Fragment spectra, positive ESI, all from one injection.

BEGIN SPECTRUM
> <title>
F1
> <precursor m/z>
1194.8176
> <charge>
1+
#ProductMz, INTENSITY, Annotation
83.0493, 8, C5H7O+
107.0492, 13, C7H7O+ hydroxybenzyl
149.0598, 7, C9H9O2+
163.1119, 28, C11H15O+
203.1065, 6, C13H15O2+
205.1226, 9, C13H17O2+
219.1746, 100, C15H23O+ (*Cc1cc(C(C)(C)C)c(O)c(C(C)(C)C)c1)
220.1778, 13, 
259.1694, 33, C17H23O2+
260.1730, 12, 
END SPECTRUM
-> Likely Antioxidant 1010, CC(C)(C)c1cc(CCC(=O)OCC(COC(=O)CCc2cc(C(C)(C)C)c(O)c(C(C)(C)C)c2)(COC(=O)CCc2cc(C(C)(C)C)c(O)c(C(C)(C)C)c2)COC(=O)CCc2cc(C(C)(C)C)c(O)c(C(C)(C)C)c2)cc(C(C)(C)C)c1O (C73H108O12, [M+NH4]+). (p = 0.73). Eluted at 413 s.
Structure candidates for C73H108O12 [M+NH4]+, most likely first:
Antioxidant 1010, CC(C)(C)c1cc(CCC(=O)OCC(COC(=O)CCc2cc(C(C)(C)C)c(O)c(C(C)(C)C)c2)(COC(=O)CCc2cc(C(C)(C)C)c(O)c(C(C)(C)C)c2)COC(=O)CCc2cc(C(C)(C)C)c(O)c(C(C)(C)C)c2)cc(C(C)(C)C)c1O 0.73
something else 0.27

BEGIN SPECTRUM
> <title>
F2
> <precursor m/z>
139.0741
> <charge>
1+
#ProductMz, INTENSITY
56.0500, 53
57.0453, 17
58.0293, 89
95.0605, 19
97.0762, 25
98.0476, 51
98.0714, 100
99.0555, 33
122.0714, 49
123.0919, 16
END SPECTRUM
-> Fragments with one fitting formula: 122.0714 C6H8N3+, 99.0555 C4H7N2O+, 98.0714 C4H8N3+, 97.0762 C5H9N2+, 95.0605 C5H7N2+. No confident formula. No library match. Eluted at 461 s.

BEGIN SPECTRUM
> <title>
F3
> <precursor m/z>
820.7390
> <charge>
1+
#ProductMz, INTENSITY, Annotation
57.0704, 62, C4H9+
67.0546, 57, C5H7+
69.0703, 47, C5H9+
71.0859, 44, C5H11+
81.0701, 71, C6H9+
83.0858, 56, C6H11+
85.1014, 29, C6H13+
95.0856, 100, C7H11+
109.1013, 58, C8H13+
521.4563, 30, C33H61O4+
END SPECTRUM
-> Likely formula C51H94O6 ([M+NH4]+, ion C51H98NO6+). (p = 0.78). Eluted at 460 s.

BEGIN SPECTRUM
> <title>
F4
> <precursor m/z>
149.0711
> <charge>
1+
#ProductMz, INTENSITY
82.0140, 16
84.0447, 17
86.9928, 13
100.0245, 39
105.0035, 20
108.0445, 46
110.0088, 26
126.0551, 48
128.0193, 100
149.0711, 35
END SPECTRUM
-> Best ion formula, uncertain: C8H9N2O+. Much of the strong signal is not assigned to this ion. Eluted at 494 s.

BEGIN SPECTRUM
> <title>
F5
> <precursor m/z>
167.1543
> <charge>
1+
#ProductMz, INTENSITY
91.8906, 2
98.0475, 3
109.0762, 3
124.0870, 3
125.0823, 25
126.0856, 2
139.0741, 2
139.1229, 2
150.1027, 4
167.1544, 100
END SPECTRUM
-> Best ion formula, uncertain: C10H19N2+. Another ion of the same compound would help confirm this. Eluted at 463 s.

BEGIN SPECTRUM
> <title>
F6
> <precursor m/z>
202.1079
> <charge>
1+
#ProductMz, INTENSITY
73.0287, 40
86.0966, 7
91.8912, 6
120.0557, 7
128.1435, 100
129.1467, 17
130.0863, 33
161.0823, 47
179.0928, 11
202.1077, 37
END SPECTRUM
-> Ion formula C9H16NO4+; adduct and structure open. This scan alone may not settle the call. Eluted at 444 s.

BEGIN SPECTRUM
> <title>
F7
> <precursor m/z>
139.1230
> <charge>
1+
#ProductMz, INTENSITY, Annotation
58.0292, 7, 
74.0967, 20, C4H12N+ loss of C4H3N
97.0761, 6, C5H9N2+ loss of C3H6
98.0475, 4, 
98.0714, 16, 
98.0965, 5, C6H12N+ loss of C2H3N
99.0554, 4, 
111.0918, 5, C6H11N2+ loss of C2H4
122.0714, 7, 
139.1230, 100, C8H15N2+ (precursor)
END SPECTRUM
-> Best ion formula, uncertain: C8H15N2+. This scan alone may not settle the call. (p = 0.86). Eluted at 418 s.

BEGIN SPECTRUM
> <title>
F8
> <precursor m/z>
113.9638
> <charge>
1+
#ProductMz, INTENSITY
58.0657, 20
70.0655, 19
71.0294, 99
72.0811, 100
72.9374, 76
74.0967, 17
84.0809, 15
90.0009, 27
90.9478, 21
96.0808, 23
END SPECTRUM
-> No confident formula. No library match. Eluted at 498 s.

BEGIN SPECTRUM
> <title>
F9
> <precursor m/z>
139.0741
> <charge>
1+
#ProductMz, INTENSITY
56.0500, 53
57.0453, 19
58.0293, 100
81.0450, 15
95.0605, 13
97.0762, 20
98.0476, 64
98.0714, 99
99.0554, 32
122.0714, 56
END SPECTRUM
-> Fragments with one fitting formula: 122.0714 C6H8N3+, 99.0554 C4H7N2O+, 98.0714 C4H8N3+, 97.0762 C5H9N2+, 95.0605 C5H7N2+, 81.0450 C4H5N2+. No confident formula. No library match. Eluted at 472 s.

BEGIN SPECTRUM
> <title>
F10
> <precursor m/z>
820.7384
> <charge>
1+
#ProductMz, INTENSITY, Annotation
57.0704, 59, C4H9+
67.0546, 61, C5H7+
69.0703, 48, C5H9+
71.0859, 39, C5H11+
81.0701, 83, C6H9+
83.0857, 54, C6H11+
95.0856, 100, C7H11+
97.1013, 36, C7H13+
109.1013, 65, C8H13+
521.4569, 35, C33H61O4+
END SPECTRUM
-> Likely formula C51H94O6 ([M+NH4]+, ion C51H98NO6+). (p = 0.78). Eluted at 428 s.

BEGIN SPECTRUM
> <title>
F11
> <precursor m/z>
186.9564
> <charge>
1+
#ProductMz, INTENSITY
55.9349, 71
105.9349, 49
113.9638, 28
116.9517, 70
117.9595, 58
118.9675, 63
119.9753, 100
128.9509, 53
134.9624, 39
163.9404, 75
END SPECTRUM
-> Reads as inorganic or metal-containing ion. (p = 0.80). Eluted at 507 s.

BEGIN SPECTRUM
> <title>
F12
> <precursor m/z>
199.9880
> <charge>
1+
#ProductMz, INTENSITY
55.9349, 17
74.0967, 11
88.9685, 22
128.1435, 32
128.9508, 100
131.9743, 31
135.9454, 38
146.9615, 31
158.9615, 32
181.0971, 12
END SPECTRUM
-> Reads as inorganic or metal-containing ion. (p = 0.80). Eluted at 506 s.

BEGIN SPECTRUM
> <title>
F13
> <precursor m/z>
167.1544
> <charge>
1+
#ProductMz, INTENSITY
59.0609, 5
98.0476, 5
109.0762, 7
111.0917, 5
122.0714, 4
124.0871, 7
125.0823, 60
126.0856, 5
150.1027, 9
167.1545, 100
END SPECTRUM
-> Best ion formula, uncertain: C10H19N2+. Another ion of the same compound would help confirm this. Eluted at 483 s.

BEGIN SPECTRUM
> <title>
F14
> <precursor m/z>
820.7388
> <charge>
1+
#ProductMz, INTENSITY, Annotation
57.0704, 59, C4H9+
67.0547, 54, C5H7+
69.0703, 47, C5H9+
71.0859, 44, C5H11+
81.0701, 67, C6H9+
83.0857, 47, C6H11+
95.0856, 100, C7H11+
97.1013, 31, C7H13+
109.1013, 57, C8H13+
121.1013, 28, C9H13+
END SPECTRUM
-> Likely formula C51H94O6 ([M+NH4]+, ion C51H98NO6+). (p = 0.78). Eluted at 449 s.

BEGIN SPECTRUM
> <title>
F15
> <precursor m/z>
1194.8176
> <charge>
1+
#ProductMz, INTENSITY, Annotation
83.0494, 8, C5H7O+
107.0492, 13, C7H7O+ hydroxybenzyl
149.0598, 8, C9H9O2+
163.1118, 29, C11H15O+
205.1223, 9, C13H17O2+
219.1746, 100, C15H23O+ (*Cc1cc(C(C)(C)C)c(O)c(C(C)(C)C)c1)
220.1779, 12, 
259.1696, 35, C17H23O2+
260.1726, 13, 
563.2274, 5, 
END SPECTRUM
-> Likely Antioxidant 1010, CC(C)(C)c1cc(CCC(=O)OCC(COC(=O)CCc2cc(C(C)(C)C)c(O)c(C(C)(C)C)c2)(COC(=O)CCc2cc(C(C)(C)C)c(O)c(C(C)(C)C)c2)COC(=O)CCc2cc(C(C)(C)C)c(O)c(C(C)(C)C)c2)cc(C(C)(C)C)c1O (C73H108O12, [M+NH4]+). (p = 0.73). Eluted at 402 s.
Structure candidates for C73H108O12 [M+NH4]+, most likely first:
Antioxidant 1010, CC(C)(C)c1cc(CCC(=O)OCC(COC(=O)CCc2cc(C(C)(C)C)c(O)c(C(C)(C)C)c2)(COC(=O)CCc2cc(C(C)(C)C)c(O)c(C(C)(C)C)c2)COC(=O)CCc2cc(C(C)(C)C)c(O)c(C(C)(C)C)c2)cc(C(C)(C)C)c1O 0.73
something else 0.27

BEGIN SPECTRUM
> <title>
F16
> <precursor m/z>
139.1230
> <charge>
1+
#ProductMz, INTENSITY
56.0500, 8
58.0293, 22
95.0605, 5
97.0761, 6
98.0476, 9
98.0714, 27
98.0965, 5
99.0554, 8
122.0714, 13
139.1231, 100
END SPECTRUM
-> Best ion formula, uncertain: C8H15N2+. This scan alone may not settle the call. Eluted at 439 s.

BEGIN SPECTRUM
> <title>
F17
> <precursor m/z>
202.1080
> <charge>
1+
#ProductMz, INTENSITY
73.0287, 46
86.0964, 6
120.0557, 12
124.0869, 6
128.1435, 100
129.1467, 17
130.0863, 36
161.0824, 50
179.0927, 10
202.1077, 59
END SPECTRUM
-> Ion formula C9H16NO4+; adduct and structure open. This scan alone may not settle the call. Eluted at 454 s.

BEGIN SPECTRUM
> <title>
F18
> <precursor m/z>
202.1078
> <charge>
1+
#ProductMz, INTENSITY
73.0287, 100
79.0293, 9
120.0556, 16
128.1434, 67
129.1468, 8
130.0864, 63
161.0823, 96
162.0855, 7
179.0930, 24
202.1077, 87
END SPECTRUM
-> Ion formula C9H16NO4+; adduct and structure open. This scan alone may not settle the call. Eluted at 476 s.

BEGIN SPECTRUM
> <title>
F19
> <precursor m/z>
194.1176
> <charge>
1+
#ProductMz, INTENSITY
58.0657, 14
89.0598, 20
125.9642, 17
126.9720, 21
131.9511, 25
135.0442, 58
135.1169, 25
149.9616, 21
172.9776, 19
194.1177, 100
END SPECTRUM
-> Best ion formula, uncertain: C11H16NO2+. This scan alone may not settle the call. Eluted at 493 s.

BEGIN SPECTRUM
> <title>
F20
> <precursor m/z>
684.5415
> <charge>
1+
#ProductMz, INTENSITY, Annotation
57.0704, 68, C4H9+
67.0547, 38, C5H7+
71.0859, 57, C5H11+
81.0701, 46, C6H9+
83.0857, 31, C6H11+
85.1014, 40, C6H13+
95.0856, 100, C7H11+
109.1014, 63, C8H13+
439.3783, 26, C27H51O4+
467.4102, 36, C29H55O4+
END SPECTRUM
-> Best ion formula, uncertain: C39H74NO8+. (p = 0.80). Eluted at 449 s.

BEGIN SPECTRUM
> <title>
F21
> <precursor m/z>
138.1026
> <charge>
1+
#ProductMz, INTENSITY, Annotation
56.0500, 27, C3H6N+ loss of C4H6N2
74.0968, 36, 
96.0557, 18, C4H6N3+ loss of C3H6
97.0761, 17, C5H9N2+ loss of C2H3N
98.0476, 16, 
98.0714, 21, C4H8N3+ loss of C3H4
121.0397, 25, 
121.0761, 16, C7H9N2+ loss of NH3
122.0713, 25, C6H8N3+ loss of CH4
138.1027, 100, C7H12N3+ (precursor)
END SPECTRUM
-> Ion formula C7H12N3+; adduct and structure open. This scan alone may not settle the call. (p = 0.96). Eluted at 487 s.

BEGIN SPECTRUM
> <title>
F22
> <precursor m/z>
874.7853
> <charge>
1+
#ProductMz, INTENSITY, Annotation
57.0704, 44, C4H9+
67.0546, 59, C5H7+
69.0703, 42, C5H9+
71.0859, 34, C5H11+
81.0701, 85, C6H9+
83.0857, 44, C6H11+
95.0856, 100, C7H11+
97.1013, 30, C7H13+
109.1013, 50, C8H13+
135.1168, 27, C10H15+
END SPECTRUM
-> Best ion formula, uncertain: C55H104NO6+. Eluted at 438 s.

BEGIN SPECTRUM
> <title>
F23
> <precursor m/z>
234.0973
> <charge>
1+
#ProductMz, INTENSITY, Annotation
73.0288, 100, C3H5O2+
74.0320, 5, 
88.0243, 4, 
91.8915, 23, 
105.9796, 4, 
108.8878, 4, 
145.0221, 4, 
188.0919, 50, C8H14NO4+ loss of CH2O2
188.8734, 4, 
234.0974, 22, C9H16NO6+ (precursor)
END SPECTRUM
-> Ion formula C9H16NO6+; adduct and structure open. Class: Carboxylic acids and derivatives. This scan alone may not settle the call. (p = 0.97). Eluted at 423 s.
Structure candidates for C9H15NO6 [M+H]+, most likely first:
2-[bis(2-formyloxyethyl)amino]ethyl formate, O=COCCN(CCOC=O)CCOC=O 0.38
3-[bis(2-formyloxyethyl)amino]propanoic acid, O=COCCN(CCOC=O)CCC(=O)O 0.05
3-[bis(2-carboxyethyl)amino]propanoic acid, O=C(O)CCN(CCC(=O)O)CCC(=O)O 0.04
something else 0.53

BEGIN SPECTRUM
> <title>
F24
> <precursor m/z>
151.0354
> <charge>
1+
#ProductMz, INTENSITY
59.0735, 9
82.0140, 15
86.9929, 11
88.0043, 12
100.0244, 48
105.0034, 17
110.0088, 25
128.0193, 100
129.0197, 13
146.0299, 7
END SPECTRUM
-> Probably not a sample metabolite as such: magnesium adduct ion, MgC5H7N2O2+. (p = 0.79). Eluted at 495 s.

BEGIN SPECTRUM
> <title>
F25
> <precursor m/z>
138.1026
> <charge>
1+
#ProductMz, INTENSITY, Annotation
55.0296, 22, C2H3N2+ loss of C5H9N
56.0500, 85, C3H6N+ loss of C4H6N2
58.0293, 21, 
96.0557, 42, C4H6N3+ loss of C3H6
97.0762, 21, C5H9N2+ loss of C2H3N
98.0476, 51, 
98.0713, 59, C4H8N3+ loss of C3H4
121.0761, 16, C7H9N2+ loss of NH3
122.0714, 38, C6H8N3+ loss of CH4
138.1027, 100, C7H12N3+ (precursor)
END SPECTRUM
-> Likely formula C7H11N3 ([M+H]+, ion C7H12N3+). (p = 0.82). Eluted at 476 s.

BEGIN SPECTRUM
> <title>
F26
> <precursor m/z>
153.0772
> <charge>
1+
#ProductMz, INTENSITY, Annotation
70.0404, 28, 
72.0448, 30, C3H6NO+ loss of C3H3N3
95.0604, 26, C5H7N2+ loss of CH2N2O
108.0446, 20, 
110.0713, 23, C5H8N3+ loss of HNCO
111.0666, 40, C4H7N4+ loss of C2H2O
111.0918, 30, 
112.0506, 70, C4H6N3O+ loss of C2H3N
112.0870, 100, 
136.0871, 33, 
END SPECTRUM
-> Best ion formula, uncertain: C6H9N4O+. (p = 0.85). Eluted at 454 s.

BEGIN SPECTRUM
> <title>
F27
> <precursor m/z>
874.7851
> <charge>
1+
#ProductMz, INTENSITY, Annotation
57.0704, 59, C4H9+
67.0546, 70, C5H7+
69.0703, 55, C5H9+
71.0859, 44, C5H11+
81.0701, 99, C6H9+
83.0857, 52, C6H11+
95.0856, 100, C7H11+
97.1013, 34, C7H13+
109.1013, 48, C8H13+
121.1013, 36, C9H13+
END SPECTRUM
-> Best ion formula, uncertain: C55H104NO6+. Eluted at 458 s.

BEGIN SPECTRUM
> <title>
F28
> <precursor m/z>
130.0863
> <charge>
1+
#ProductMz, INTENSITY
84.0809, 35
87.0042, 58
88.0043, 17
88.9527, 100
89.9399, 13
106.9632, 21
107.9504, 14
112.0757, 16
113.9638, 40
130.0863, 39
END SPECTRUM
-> Ion formula C6H12NO2+; adduct and structure open. This scan alone may not settle the call. Much of the strong signal is not assigned to this ion. Eluted at 505 s.

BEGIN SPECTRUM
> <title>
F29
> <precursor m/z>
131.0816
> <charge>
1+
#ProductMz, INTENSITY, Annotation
60.0447, 6, C2H6NO+ loss of C3H5NO
62.9295, 16, 
72.0812, 24, C4H10N+ loss of CHNO2
74.0968, 9, 
85.0762, 100, C4H9N2+ loss of CH2O2
86.0967, 8, 
88.0044, 23, 
89.0021, 8, 
115.9640, 6, 
121.9663, 12, 
END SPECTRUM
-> Likely formula C5H10N2O2 ([M+H]+, ion C5H11N2O2+). Class: Carboxylic acids and derivatives. This scan alone may not settle the call. (p = 0.87). Eluted at 468 s.
Structure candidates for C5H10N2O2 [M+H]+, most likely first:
O=C(O)C1CCCNN1 0.13
5-methylpyrazolidine-3-carboxylic acid, CC1CC(C(=O)O)NN1 0.11
piperazine-2-carboxylic acid, O=C(O)C1CNCCN1 0.07
1-amino-l-proline, NN1CCCC1C(=O)O 0.05
something else 0.64

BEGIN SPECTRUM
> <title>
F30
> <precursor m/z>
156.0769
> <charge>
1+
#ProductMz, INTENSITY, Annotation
69.0451, 33, C3H5N2+ loss of C3H5NO2
87.0555, 9, C3H7N2O+ loss of C3H3NO
97.0761, 10, C5H9N2+ loss of CHNO2
98.0476, 100, 
110.0714, 56, C5H8N3+ histidine immonium
113.1074, 8, 
114.1027, 5, 
138.0662, 13, C6H8N3O+ loss of H2O
138.1025, 11, 
139.0741, 69, C6H9N3O+•
END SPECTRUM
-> Likely histidine, NC(Cc1c[nH]cn1)C(=O)O (C6H9N3O2, [M+H]+). (p = 0.76). Eluted at 474 s.
Structure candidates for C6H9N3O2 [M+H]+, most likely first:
histidine, NC(Cc1c[nH]cn1)C(=O)O 0.76
something else 0.24

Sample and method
Organism or sample type: Homo sapiens
MS platform: Q Exactive
Study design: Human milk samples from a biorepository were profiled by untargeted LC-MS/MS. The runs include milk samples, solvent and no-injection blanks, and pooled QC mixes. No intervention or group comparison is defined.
Material: human milk
